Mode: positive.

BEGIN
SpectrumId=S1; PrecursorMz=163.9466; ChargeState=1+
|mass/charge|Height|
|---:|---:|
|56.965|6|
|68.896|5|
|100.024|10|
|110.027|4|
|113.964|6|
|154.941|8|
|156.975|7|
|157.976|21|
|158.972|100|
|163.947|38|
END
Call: Likely inorganic or metal-containing ion. Confidence 0.65. Retention time: 0.3 min.

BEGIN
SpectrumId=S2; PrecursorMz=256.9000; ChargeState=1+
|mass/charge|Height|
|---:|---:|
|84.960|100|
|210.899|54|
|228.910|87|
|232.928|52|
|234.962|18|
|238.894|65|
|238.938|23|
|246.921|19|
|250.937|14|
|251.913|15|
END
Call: Likely inorganic or metal-containing ion. Confidence 0.65. Retention time: 0.3 min.

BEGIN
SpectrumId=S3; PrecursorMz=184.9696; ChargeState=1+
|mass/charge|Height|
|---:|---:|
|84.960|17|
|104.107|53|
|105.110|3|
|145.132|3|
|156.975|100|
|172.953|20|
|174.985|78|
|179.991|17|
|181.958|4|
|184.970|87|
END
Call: Likely inorganic or metal-containing ion. Confidence 0.80. Retention time: 0.3 min.

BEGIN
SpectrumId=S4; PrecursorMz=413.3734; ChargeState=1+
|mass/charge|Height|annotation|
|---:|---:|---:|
|84.081|100|C5H10N+|
|91.912|4||
|130.086|11|C6H12NO2+|
|350.342|6|C23H44NO+ (CH5NO2 lost)|
|413.373|16|precursor|
END
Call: Likely Lys-C18:0, CCCCCCCCCCCCCCCCCC(=O)NC(CCCCN)C(=O)O or a close isomer (C24H48N2O3, [M+H]+). Confidence 0.80. Retention time: 6.7 min.
Structure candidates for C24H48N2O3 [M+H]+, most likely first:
  Lys-C18:0, CCCCCCCCCCCCCCCCCC(=O)NC(CCCCN)C(=O)O (0.38)
  2-amino-6-(octadecanoylamino)hexanoic acid, CCCCCCCCCCCCCCCCCC(=O)NCCCCC(N)C(=O)O (0.20)
  other (0.42)

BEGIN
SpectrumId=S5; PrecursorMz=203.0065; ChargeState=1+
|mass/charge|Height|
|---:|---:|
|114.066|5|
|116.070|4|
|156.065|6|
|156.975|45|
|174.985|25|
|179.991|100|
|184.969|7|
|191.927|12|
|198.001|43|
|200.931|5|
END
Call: Not annotated. Retention time: 0.3 min.

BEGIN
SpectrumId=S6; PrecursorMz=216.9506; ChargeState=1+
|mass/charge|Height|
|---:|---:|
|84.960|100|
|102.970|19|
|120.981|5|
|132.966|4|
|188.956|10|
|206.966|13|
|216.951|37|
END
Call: Likely inorganic or metal-containing ion. Confidence 0.80. Retention time: 0.2 min.

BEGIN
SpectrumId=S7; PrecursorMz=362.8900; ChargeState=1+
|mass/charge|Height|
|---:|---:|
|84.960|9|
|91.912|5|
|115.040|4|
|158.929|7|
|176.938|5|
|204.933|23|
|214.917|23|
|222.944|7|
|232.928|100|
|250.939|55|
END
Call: Likely inorganic or metal-containing ion. Confidence 0.80. Retention time: 0.2 min.

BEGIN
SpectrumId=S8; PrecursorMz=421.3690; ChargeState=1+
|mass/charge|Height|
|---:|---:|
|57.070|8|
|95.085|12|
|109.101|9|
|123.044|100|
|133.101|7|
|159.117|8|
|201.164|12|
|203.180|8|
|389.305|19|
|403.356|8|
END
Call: By mass alone: 159.117 C12H15+, 133.101 C10H13+, 123.044 C7H7O2+, 109.101 C8H13+, 95.085 C7H11+, 57.070 C4H9+. Retention time: 7.2 min.

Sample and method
Sample origin: Mus musculus
Mass spectrometer: Q Exactive
Latitude and longitude as deposited: 40.10 N, 107.25 W
Treatment: vehicle (borate-buffered saline)
Setting: chronic disruption of rhythms
Social defeat: SHC
Material: feces
Strain: C57BL/6N
Method: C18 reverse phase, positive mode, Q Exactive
Time: day 62
Data set: ONR Primary - Stool
Repository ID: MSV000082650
